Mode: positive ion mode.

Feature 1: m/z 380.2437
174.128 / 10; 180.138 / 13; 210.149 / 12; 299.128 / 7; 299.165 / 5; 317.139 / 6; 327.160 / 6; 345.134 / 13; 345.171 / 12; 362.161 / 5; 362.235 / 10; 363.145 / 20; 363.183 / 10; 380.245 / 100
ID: Likely calcium adduct ion: CaC15H38N3O5+. Retention 5.2 min.

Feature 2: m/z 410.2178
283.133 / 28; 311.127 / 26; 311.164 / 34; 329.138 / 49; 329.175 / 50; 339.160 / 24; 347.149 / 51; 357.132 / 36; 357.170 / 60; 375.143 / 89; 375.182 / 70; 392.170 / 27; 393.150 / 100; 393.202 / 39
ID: Ion C21H32NO7+, likely [M+NH4]+ of C21H28O7; structure open. This scan alone may not settle the call. Retention 5.4 min.
Peak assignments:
- 283.133: C18H19O3+ (loss of C3H13NO4)
- 311.127: C19H19O4+ (loss of C2H13NO3)
- 311.164: C20H23O3+ (loss of CH9NO4)
- 329.138: C19H21O5+ (loss of C2H11NO2)
- 329.175: C20H25O4+ (loss of CH7NO3)
- 339.160: C21H23O4+ (loss of H9NO3)
- 347.149: C19H23O6+ (loss of C2H9NO)
- 357.170: C21H25O5+ (loss of 2 H2O + NH3)
- 375.182: C21H27O6+ (loss of H2O + NH3)

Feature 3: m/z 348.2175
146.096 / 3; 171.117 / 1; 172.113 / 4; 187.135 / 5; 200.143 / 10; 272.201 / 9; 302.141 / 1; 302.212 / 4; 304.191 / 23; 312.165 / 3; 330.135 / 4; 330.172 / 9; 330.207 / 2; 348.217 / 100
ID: Ion C20H30NO4+, likely [M+H]+ of C20H29NO4; structure open. Retention 4.8 min.
Peak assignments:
- 146.096: C10H12N+
- 171.117: C13H15+ (loss of C7H15NO4)
- 172.113: C12H14N+ (loss of C8H16O4)
- 187.135: C13H17N+•
- 200.143: C14H18N+ (loss of C6H12O4)
- 272.201: C18H26NO+ (loss of C2H4O3)
- 302.212: C19H28NO2+ (loss of CH2O2)
- 304.191: C18H26NO3+ (loss of C2H4O)
- 330.207: C20H28NO3+ (loss of H2O)
- 348.217: precursor

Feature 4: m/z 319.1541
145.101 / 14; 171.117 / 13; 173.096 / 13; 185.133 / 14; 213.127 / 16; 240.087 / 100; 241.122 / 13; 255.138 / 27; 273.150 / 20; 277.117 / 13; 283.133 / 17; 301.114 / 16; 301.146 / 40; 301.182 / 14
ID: Losses from the precursor: 2 H2O to 283.133, CH2O2 + H2O to 255.138, C6H10O4 to 173.096. Fragments with one fitting formula: 171.117 C13H15+, 145.101 C11H13+. Retention 4.8 min.

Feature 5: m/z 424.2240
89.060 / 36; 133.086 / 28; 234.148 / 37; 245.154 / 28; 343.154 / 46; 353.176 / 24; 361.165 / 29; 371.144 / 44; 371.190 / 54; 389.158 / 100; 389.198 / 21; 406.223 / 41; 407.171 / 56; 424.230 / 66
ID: Fragments with one fitting formula: 133.086 C6H13O3+, 89.060 C4H9O2+. Possible markers: 133.086 (polyethylene glycol unit), 89.060 (polyethylene glycol unit). Retention 5.2 min.

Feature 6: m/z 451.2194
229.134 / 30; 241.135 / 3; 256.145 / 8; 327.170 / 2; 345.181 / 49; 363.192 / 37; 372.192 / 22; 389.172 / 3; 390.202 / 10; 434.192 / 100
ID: Best ion formula, uncertain: C21H31N4O7+. Retention 5.1 min.
Peak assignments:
- 229.134: C14H17N2O+
- 256.145: C15H18N3O+ (loss of C6H13NO6)
- 345.181: C19H25N2O4+ (loss of C2H6N2O3)
- 363.192: C19H27N2O5+ (loss of C2H4N2O2)
- 372.192: C20H26N3O4+ (loss of CH5NO3)
- 390.202: C20H28N3O5+ (loss of CH3NO2)
- 434.192: C21H28N3O7+ (loss of NH3)

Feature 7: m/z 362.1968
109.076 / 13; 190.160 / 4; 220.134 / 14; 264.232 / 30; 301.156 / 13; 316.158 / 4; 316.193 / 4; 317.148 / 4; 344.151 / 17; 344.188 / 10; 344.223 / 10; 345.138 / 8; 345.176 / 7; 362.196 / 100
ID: Best ion formula, uncertain: C20H28NO5+. This scan alone may not settle the call. Retention 4.8 min.

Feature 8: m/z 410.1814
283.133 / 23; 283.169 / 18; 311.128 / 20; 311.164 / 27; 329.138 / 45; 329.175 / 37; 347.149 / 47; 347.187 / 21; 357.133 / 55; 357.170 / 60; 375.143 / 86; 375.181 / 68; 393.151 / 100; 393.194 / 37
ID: Ion C20H28NO8+, likely [M+NH4]+ of C20H24O8; structure open. Retention 5.2 min.

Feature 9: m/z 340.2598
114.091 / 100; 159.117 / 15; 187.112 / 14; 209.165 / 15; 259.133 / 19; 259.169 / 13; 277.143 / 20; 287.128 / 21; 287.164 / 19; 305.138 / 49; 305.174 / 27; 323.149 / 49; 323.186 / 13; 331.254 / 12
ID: Fragments with one fitting formula: 159.117 C12H15+, 114.091 C6H12NO+. Retention 5.2 min.

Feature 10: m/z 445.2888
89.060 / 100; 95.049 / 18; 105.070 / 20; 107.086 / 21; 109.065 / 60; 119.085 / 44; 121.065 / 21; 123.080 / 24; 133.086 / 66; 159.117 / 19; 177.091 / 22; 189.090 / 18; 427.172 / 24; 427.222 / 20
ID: Fragments with one fitting formula: 159.117 C12H15+, 133.086 C6H13O3+, 123.080 C8H11O+, 119.085 C9H11+, 109.065 C7H9O+, 107.086 C8H11+, 105.070 C8H9+, 95.049 C6H7O+, 89.060 C4H9O2+. Possible markers: 133.086 (polyethylene glycol unit), 89.060 (polyethylene glycol unit). Retention 5.3 min.

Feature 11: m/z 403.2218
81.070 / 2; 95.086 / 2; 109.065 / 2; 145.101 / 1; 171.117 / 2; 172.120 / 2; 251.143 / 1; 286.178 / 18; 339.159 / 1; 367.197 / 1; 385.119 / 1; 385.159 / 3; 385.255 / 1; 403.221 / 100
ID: Tentative formulas, best first: C22H31N2O5+ 0.24. Fragments with one fitting formula: 171.117 C13H15+, 109.065 C7H9O+, 95.086 C7H11+, 81.070 C6H9+. Retention 5.4 min.

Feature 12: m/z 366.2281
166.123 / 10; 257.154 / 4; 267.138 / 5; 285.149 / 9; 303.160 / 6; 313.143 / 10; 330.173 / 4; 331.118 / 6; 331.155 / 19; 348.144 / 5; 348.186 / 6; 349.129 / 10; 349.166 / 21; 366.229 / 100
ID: Likely calcium adduct ion: CaC14H36N3O5+. Retention 5.1 min.

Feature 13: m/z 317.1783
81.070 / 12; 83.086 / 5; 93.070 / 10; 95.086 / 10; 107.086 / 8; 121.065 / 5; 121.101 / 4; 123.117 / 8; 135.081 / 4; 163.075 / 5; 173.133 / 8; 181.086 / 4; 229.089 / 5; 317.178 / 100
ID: Tentative formulas, best first: C16H29O4S+ 0.59. Top candidate: [M+H]+ of C16H28O4S. If C16H29O4S+: main product ions: 229.089 C11H17O3S+, 181.086 C10H13O3+, 173.133 C13H17+, 163.075 C10H11O2+, 135.081 C9H11O+, 123.117 C9H15+, 121.101 C9H13+, 121.065 C8H9O+, 107.086 C8H11+, 95.086 C7H11+, 93.070 C7H9+, 83.086 C6H11+, 81.070 C6H9+. Retention 4.9 min.

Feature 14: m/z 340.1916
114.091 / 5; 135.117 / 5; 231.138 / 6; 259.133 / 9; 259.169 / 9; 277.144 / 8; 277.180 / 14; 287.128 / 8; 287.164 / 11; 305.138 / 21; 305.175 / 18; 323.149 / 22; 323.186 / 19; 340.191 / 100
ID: Fragments with one fitting formula: 135.117 C10H15+, 114.091 C6H12NO+. Retention 5.3 min.

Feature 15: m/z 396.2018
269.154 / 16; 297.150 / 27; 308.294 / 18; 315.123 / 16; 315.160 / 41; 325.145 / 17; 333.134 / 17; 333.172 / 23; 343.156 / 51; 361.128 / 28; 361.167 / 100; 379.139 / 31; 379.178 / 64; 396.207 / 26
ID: Best ion formula, uncertain: C20H30NO7+. Another ion of the same compound would help confirm this. Retention 5.3 min.

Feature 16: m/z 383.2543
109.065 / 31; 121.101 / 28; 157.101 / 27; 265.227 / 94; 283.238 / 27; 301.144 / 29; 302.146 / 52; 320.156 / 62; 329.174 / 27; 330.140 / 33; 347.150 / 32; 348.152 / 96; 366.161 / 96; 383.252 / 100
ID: The ion is C20H35N2O5+. This scan alone may not settle the call. Retention 5.3 min.

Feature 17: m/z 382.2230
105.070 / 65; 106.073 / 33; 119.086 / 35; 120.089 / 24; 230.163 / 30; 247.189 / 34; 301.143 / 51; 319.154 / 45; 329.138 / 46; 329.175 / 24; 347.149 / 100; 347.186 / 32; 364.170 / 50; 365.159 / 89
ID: Ion C20H32NO6+, likely [M+NH4]+ of C20H28O6; structure open. Retention 5.4 min.
Peak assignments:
- 105.070: C8H9+
- 119.086: C9H11+
- 301.143: C18H21O4+ (loss of C2H11NO2)
- 319.154: C18H23O5+ (loss of C2H9NO)
- 329.175: C20H25O4+ (loss of 2 H2O + NH3)
- 347.186: C20H27O5+ (loss of H2O + NH3)

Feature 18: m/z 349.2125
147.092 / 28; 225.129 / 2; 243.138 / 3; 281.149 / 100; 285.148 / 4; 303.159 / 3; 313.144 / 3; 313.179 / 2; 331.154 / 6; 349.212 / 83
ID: Best ion formula, uncertain: C19H29N2O4+. Retention 5.3 min.
Peak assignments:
- 147.092: C9H11N2+
- 281.149: C14H21N2O4+ (loss of C5H8)
- 349.212: precursor

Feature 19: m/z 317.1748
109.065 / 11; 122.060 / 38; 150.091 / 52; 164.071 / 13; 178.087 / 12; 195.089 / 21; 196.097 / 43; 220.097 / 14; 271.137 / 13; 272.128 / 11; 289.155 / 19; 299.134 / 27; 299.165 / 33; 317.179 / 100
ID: Losses from the precursor: H2O to 299.165. Fragments with one fitting formula: 150.091 C9H12NO+, 122.060 C7H8NO+, 109.065 C7H9O+. Retention 5.0 min.

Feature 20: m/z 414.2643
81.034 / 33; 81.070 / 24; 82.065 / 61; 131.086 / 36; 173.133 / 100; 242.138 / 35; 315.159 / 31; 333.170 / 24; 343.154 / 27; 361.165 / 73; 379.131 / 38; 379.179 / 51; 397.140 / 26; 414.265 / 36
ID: Fragments with one fitting formula: 173.133 C13H17+, 131.086 C10H11+, 82.065 C5H8N+, 81.070 C6H9+, 81.034 C5H5O+. Retention 5.0 min.

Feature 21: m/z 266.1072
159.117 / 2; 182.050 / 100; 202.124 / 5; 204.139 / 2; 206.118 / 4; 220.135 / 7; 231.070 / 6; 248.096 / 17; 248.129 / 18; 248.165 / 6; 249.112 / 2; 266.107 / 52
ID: Likely CSc1nc(NCC=C(C)CO)c2[nH]cnc2n1 (C11H15N5OS, [M+H]+). Class: Imidazopyrimidines. Retention 4.7 min.
Peak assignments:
- 182.050: C6H8N5S+ (*Nc1nc(SC)nc2nc[nH]c12)
- 231.070: C11H11N4S+ (loss of H2O + NH3)
- 248.096: C11H14N5S+ (loss of H2O)
- 266.107: precursor
Chance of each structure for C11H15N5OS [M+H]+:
- CSc1nc(NCC=C(C)CO)c2[nH]cnc2n1 (76%)
- none of these (24%)

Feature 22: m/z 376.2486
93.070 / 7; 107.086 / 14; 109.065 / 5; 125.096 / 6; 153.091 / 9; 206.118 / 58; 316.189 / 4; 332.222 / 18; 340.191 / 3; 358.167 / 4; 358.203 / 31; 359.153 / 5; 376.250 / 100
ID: Best ion formula, uncertain: C22H34NO4+. Retention 5.0 min.
Peak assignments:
- 93.070: C7H9+
- 107.086: C8H11+
- 109.065: C7H9O+
- 125.096: C8H13O+
- 153.091: C9H13O2+
- 206.118: C12H16NO2+ (loss of C10H18O2)
- 316.189: C19H26NO3+ (loss of C3H8O)
- 332.222: C20H30NO3+ (loss of C2H4O)
- 376.250: precursor

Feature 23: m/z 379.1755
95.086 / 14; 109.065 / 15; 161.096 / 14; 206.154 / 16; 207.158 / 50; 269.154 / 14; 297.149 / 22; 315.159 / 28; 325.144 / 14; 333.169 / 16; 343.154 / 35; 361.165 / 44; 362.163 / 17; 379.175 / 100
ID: Ion C20H27O7+, likely [M+H]+ of C20H26O7; structure open. Retention 5.2 min.
Peak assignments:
- 95.086: C7H11+
- 109.065: C7H9O+
- 161.096: C11H13O+
- 269.154: C18H21O2+ (loss of C2H6O5)
- 297.149: C19H21O3+ (loss of CH6O4)
- 315.159: C19H23O4+ (loss of CH2O2 + H2O)
- 325.144: C20H21O4+ (loss of 3 H2O)
- 333.169: C19H25O5+ (loss of CH2O2)
- 343.154: C20H23O5+ (loss of 2 H2O)
- 361.165: C20H25O6+ (loss of H2O)
- 379.175: precursor

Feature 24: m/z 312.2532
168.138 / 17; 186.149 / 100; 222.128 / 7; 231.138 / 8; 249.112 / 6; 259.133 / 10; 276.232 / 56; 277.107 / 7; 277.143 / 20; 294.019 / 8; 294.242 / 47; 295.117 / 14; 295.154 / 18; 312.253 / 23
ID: Ion C18H34NO3+, likely [M+H]+ of C18H33NO3; structure open. Retention 5.0 min.
Peak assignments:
- 168.138: C10H18NO+ (loss of C8H16O2)
- 186.149: C10H20NO2+ (loss of C8H14O)
- 276.232: C18H30NO+ (loss of 2 H2O)
- 294.242: C18H32NO2+ (loss of H2O)
- 312.253: precursor

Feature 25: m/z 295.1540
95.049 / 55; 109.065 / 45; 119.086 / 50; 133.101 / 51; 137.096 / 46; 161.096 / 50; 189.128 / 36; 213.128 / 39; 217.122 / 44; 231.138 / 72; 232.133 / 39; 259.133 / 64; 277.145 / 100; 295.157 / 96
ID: Losses from the precursor: 2 H2O to 259.133, CH2O2 + H2O to 231.138, C6H10O5 to 133.101. Fragments with one fitting formula: 137.096 C9H13O+, 133.101 C10H13+, 119.086 C9H11+, 109.065 C7H9O+, 95.049 C6H7O+. Retention 5.3 min.

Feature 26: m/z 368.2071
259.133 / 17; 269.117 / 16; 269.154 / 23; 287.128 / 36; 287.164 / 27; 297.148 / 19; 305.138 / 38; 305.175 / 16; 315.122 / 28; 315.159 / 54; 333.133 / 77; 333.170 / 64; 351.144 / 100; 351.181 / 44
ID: Ion C19H30NO6+, likely [M+NH4]+ of C19H26O6; structure open. Retention 5.0 min.
Peak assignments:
- 259.133: C16H19O3+ (loss of C3H11NO3)
- 269.117: C17H17O3+ (loss of C2H13NO3)
- 269.154: C18H21O2+ (loss of CH9NO4)
- 287.128: C17H19O4+ (loss of C2H11NO2)
- 287.164: C18H23O3+ (loss of CH7NO3)
- 297.148: C19H21O3+ (loss of H9NO3)
- 305.138: C17H21O5+ (loss of C2H9NO)
- 305.175: C18H25O4+ (loss of CH5NO2)
- 315.159: C19H23O4+ (loss of 2 H2O + NH3)
- 333.170: C19H25O5+ (loss of H2O + NH3)
- 351.181: C19H27O6+ (loss of NH3)

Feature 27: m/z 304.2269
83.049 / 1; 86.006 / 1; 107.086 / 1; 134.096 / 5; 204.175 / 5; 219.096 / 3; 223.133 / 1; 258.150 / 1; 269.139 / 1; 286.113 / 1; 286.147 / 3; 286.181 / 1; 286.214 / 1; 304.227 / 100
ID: Fragments with one fitting formula: 134.096 C9H12N+, 107.086 C8H11+, 83.049 C5H7O+. Retention 4.9 min.

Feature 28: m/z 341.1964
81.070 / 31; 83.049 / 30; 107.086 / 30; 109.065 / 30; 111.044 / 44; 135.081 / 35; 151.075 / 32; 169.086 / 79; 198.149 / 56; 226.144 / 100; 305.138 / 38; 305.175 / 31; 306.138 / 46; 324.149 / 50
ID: Losses from the precursor: 2 H2O to 305.175. Fragments with one fitting formula: 135.081 C9H11O+, 111.044 C6H7O2+, 109.065 C7H9O+, 107.086 C8H11+, 83.049 C5H7O+, 81.070 C6H9+. Retention 4.7 min.

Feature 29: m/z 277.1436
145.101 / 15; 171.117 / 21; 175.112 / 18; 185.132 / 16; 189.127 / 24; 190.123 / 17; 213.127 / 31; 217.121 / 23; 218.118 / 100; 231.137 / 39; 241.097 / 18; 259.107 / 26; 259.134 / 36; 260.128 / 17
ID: Losses from the precursor: CH2O2 to 231.137, C2H4O2 to 217.121, CH2O2 + H2O to 213.127, C5H8O4 to 145.101. Fragments with one fitting formula: 171.117 C13H15+, 145.101 C11H13+. Retention 5.3 min.

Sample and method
Source given for the study: environmental samples
MS platform: Q Exactive
Sample: method: C18 reverse phase, Q Exactive, positive ESI; material: dissolved organic matter from seawater (PPL extract); extract: solid phase extraction (PPL), methanol
Data set: Lab ETNP 2017 and 2018
